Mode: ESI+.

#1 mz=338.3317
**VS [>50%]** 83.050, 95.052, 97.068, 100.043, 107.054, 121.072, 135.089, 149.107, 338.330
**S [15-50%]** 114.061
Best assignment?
By mass alone: 83.050 C5H7O+. Retention time: 6.8 min.

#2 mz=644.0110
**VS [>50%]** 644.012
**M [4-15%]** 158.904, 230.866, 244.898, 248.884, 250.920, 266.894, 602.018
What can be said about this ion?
Likely inorganic or metal-containing ion. Retention time: 9.6 min.

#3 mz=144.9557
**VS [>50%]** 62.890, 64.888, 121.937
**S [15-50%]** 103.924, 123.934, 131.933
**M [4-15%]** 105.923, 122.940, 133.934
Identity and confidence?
Likely inorganic or metal-containing ion. Retention time: 8.4 min.

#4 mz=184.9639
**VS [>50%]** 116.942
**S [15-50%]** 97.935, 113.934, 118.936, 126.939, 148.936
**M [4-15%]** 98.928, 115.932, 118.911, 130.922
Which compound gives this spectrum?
Likely inorganic or metal-containing ion. Retention time: 9.5 min.

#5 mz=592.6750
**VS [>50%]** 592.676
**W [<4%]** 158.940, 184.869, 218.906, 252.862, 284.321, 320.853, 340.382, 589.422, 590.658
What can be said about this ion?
Likely inorganic or metal-containing ion. Retention time: 9.2 min.

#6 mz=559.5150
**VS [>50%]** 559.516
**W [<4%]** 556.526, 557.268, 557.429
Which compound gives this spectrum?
Likely inorganic or metal-containing ion. A better scan would help confirm this. Retention time: 8.6 min.

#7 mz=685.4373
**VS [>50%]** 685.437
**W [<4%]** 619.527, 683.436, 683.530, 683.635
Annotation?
Ion formula C42H63NaO4P+; adduct and structure open. This ion alone may not settle the call. Retention time: 8.3 min.

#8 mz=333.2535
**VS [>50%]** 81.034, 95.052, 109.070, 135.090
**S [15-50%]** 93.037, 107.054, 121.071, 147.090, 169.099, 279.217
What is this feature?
By mass alone: 81.034 C5H5O+. Retention time: 4.3 min.

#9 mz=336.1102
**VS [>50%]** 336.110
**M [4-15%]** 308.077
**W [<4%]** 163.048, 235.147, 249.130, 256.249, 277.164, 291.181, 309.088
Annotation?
Ranked ion formulas (unconfirmed): C17H22NO2S2+, score 0.12. Neutral losses: C2H4 to 308.077. Retention time: 4.5 min.

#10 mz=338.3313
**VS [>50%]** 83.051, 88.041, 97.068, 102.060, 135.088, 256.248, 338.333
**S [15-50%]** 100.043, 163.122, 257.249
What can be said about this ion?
No annotation. Retention time: 7.2 min.

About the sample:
Acquired on: impact HD
Run type: blank
Data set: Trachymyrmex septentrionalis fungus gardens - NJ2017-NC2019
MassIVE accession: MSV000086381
